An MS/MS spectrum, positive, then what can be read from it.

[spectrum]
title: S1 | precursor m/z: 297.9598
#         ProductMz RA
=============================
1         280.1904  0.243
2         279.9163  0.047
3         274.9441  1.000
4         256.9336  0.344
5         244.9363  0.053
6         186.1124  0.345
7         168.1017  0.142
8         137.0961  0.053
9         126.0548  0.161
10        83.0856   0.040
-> Unassigned. Eluted at 1.6 min.

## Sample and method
Source given for the study: environmental samples
MS platform: Q Exactive
Preparation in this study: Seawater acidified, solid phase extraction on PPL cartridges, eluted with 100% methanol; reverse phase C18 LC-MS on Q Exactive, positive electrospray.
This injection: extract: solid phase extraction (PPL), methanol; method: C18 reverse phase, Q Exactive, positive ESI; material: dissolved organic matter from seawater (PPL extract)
Dataset: Lab ETNP 2017 and 2018
